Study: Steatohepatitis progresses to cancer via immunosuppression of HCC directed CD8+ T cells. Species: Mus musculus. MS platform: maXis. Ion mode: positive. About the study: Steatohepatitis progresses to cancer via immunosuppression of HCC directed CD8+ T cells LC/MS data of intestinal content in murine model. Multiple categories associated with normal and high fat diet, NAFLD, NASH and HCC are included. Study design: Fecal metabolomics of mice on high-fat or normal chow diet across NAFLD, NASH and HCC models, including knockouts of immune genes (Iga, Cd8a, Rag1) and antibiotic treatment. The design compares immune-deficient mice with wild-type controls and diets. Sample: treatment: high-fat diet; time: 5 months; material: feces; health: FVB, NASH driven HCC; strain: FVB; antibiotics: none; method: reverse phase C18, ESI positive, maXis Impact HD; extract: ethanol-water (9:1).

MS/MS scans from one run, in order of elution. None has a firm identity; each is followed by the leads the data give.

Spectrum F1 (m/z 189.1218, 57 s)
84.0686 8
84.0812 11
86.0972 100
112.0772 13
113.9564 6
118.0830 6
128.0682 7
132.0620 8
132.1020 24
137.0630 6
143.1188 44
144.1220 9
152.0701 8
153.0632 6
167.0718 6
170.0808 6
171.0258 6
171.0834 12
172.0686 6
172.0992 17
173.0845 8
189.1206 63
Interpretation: Fragments with one fitting formula: 84.0812 C5H10N+. Formula: undetermined. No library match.

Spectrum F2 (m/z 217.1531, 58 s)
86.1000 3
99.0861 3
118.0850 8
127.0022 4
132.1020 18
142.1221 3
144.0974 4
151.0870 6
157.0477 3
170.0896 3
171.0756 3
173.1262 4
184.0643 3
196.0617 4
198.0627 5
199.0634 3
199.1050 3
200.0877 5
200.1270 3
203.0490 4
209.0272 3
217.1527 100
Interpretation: Tentative composition C10H21N2O3+.

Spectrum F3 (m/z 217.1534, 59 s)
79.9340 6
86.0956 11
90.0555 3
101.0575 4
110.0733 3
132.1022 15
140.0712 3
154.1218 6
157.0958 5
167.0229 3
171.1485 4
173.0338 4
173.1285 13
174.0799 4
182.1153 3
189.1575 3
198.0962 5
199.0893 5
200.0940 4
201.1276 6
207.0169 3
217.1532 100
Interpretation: Ion C10H21N2O3+, likely [M+H]+ of C10H20N2O3; structure open.

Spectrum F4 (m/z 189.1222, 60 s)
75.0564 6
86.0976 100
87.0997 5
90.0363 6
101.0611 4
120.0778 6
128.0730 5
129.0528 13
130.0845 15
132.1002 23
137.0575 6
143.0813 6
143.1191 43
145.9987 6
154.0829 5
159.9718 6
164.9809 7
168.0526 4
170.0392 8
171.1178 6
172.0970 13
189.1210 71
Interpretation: Ion C8H17N2O3+, likely [M+H]+ of C8H16N2O3; structure open.

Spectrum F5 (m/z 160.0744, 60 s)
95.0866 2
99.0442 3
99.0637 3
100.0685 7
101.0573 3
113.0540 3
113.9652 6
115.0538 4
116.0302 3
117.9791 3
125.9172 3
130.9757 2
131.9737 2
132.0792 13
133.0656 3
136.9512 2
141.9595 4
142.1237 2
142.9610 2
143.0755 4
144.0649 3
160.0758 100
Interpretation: Ion C10H10NO+, likely [M+H]+ of C10H9NO; structure open.

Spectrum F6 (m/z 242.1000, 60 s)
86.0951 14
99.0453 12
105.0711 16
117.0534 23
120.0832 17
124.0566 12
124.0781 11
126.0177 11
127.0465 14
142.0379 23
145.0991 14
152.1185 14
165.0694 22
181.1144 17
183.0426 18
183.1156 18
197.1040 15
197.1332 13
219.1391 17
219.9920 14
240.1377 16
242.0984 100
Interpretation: Tentative composition C9H17NNaO5+. Another ion of the same compound would help confirm this.

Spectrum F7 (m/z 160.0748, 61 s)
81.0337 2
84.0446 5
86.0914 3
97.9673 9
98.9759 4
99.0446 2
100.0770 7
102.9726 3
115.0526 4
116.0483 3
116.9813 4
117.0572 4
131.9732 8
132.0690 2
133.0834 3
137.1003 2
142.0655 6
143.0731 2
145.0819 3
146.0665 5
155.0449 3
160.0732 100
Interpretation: Precursor loses H2O to 142.0655, CH3NO to 115.0526. Fragments with one fitting formula: 142.0655 C10H8N+, 99.0446 C5H7O2+, 84.0446 C4H6NO+. Often a marker: 84.0446 (glutamate or glutamine fragment); isomers are possible. Formula: undetermined. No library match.

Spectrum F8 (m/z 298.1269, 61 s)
91.0572 9
120.0801 31 C8H10N+ loss of C6H10O6
129.1038 11
137.0547 11
156.0771 14
160.9939 8
166.0743 15
174.0854 10
198.1233 12
216.1037 16
220.0934 8
234.1119 55 C13H16NO3+ loss of CH2O2 + H2O
240.1157 8
252.1233 9 C13H18NO4+ loss of CH2O2
262.1085 54 C14H16NO4+ loss of 2 H2O
280.0724 9
280.1169 100 C14H18NO5+ loss of H2O
280.1662 10
281.1252 37
282.1299 16
296.1537 9
298.1263 42 C14H20NO6+ (precursor)
Interpretation: Ion C14H20NO6+, likely [M+H]+ of C14H19NO6; structure open.
